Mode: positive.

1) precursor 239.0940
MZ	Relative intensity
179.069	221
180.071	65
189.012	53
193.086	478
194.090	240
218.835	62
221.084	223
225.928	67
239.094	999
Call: Mass differences fit H2O to 221.084, CH2O2 to 193.086. Tentative formulas, best first: C10H12FN4O2+ 0.24. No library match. Eluted at 2.7 min.

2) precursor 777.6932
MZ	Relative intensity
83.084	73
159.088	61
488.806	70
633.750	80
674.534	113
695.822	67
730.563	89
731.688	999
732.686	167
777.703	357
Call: The ion is C47H94NaO6+. A better scan would help confirm this. (p = 0.90). Eluted at 3.4 min.
Fragment ions: 731.688 C46H92NaO4+ (loss of CH2O2); 83.084 C6H11+

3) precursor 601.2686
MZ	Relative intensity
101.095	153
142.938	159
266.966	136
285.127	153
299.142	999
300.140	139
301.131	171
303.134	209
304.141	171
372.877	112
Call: Tentative composition C33H37N4O7+. A better scan would help confirm this. (p = 0.85). Eluted at 3.3 min.
Fragment ions: 300.140 C14H22NO6+; 299.142 C22H19O+; 285.127 C21H17O+; 101.095 C6H13O+

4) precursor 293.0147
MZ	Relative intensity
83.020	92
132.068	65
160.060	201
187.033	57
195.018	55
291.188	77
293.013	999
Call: [M+Na]+ of C9H10N4O2S2, probably sulfamethizole, Cc1nnc(NS(=O)(=O)c2ccc(N)cc2)s1. This ion alone may not settle the call. (p = 0.76). Eluted at 2.4 min.

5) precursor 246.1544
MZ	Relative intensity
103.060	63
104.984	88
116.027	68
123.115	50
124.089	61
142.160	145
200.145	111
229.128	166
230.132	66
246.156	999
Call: Mass differences fit NH3 to 229.128. Small ions: 142.160 C9H20N+. No formula scored well. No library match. Eluted at 3.4 min.

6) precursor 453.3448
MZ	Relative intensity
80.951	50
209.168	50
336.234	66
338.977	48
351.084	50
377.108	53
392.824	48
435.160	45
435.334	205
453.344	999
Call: The ion is C24H45N4O4+. A better scan would help confirm this. Eluted at 2.7 min.

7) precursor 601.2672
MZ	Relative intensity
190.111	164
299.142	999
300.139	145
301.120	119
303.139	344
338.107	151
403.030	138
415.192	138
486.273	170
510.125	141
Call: Tentative composition C33H37N4O7+. A better scan would help confirm this. (p = 0.75). Eluted at 3.3 min.
Fragment ions: 486.273 C30H36N3O3+; 303.139 C21H19O2+; 300.139 C21H18NO+; 299.142 C22H19O+

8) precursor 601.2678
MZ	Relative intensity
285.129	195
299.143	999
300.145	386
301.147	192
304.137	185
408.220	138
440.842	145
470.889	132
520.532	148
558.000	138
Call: Tentative composition C33H37N4O7+. A better scan would help confirm this. (p = 0.75). Eluted at 3.3 min.
Fragment ions: 304.137 C13H22NO7+; 299.143 C22H19O+

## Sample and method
Organism: Homo sapiens
Acquired on: maXis
Study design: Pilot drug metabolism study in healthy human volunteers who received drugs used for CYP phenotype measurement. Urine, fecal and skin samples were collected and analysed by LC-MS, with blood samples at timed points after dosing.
Project: DrugMetabolism
Tags: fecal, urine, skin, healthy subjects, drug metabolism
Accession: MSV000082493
